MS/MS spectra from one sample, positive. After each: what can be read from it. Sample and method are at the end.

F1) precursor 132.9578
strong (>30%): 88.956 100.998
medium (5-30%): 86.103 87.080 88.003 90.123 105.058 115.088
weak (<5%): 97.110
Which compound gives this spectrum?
Likely inorganic or metal-containing ion. This scan alone may not settle the call. Retention time: 509 s.

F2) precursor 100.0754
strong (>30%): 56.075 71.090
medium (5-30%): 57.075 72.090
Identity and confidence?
Ion formula probably C5H10NO+. This scan alone may not settle the call. Much of the strong signal is not assigned to this ion. Retention time: 510 s.

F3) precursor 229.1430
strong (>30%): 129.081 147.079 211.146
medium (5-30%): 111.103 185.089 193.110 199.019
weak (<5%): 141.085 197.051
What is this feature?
Ion formula probably C12H21O4+. This scan alone may not settle the call. Much of the strong signal is not assigned to this ion. Retention time: 510 s.

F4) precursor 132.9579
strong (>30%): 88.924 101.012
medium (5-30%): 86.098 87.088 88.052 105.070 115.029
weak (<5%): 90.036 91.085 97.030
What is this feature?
Likely inorganic or metal-containing ion. This scan alone may not settle the call. Retention time: 510 s.

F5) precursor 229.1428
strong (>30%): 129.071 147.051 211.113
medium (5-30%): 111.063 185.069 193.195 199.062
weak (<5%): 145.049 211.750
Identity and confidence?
Ion formula probably C12H21O4+. This scan alone may not settle the call. Much of the strong signal is not assigned to this ion. Retention time: 511 s.

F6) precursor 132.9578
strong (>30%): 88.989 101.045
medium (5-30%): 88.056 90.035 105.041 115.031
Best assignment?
Likely inorganic or metal-containing ion. This scan alone may not settle the call. Retention time: 511 s.

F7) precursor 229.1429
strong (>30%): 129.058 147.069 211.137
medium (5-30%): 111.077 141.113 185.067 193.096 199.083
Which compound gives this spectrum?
Ion formula probably C12H21O4+. This scan alone may not settle the call. Much of the strong signal is not assigned to this ion. Retention time: 512 s.

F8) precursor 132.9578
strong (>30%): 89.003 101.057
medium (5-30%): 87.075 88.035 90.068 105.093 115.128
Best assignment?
Likely inorganic or metal-containing ion. This scan alone may not settle the call. Retention time: 512 s.

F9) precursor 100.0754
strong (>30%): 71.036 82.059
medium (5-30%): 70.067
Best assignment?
Ion formula probably C5H10NO+. Much of the strong signal is not assigned to this ion. Retention time: 513 s.

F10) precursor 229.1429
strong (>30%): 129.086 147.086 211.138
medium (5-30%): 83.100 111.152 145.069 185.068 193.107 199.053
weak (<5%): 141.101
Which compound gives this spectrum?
C12H21O4+; most likely C12H20O4 as [M+H]+. No structure assigned. Much of the strong signal is not assigned to this ion. Retention time: 513 s.

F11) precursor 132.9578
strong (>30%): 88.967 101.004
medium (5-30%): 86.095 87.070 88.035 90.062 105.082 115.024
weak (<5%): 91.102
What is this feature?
Likely inorganic or metal-containing ion. This scan alone may not settle the call. Retention time: 513 s.

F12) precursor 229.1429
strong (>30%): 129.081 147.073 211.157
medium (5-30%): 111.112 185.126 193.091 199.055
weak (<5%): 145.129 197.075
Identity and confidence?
Ion formula probably C12H21O4+. This scan alone may not settle the call. Much of the strong signal is not assigned to this ion. Retention time: 514 s.

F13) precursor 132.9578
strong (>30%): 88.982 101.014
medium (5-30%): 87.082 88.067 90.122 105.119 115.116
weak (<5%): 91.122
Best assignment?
Likely inorganic or metal-containing ion. This scan alone may not settle the call. Retention time: 514 s.

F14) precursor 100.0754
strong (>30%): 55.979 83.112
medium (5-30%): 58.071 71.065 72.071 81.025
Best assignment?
Ion formula probably C5H10NO+. Much of the strong signal is not assigned to this ion. Retention time: 515 s.

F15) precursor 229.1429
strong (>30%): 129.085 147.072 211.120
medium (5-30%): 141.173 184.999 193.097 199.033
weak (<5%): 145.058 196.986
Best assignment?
Ion formula probably C12H21O4+. This scan alone may not settle the call. Much of the strong signal is not assigned to this ion. Retention time: 515 s.

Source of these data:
Acquired on: LTQ Orbitrap Velos (Thermo Scientific)
Preparation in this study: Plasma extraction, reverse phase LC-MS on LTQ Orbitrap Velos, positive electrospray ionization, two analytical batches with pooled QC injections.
Run details: run type: pooled QC
Project: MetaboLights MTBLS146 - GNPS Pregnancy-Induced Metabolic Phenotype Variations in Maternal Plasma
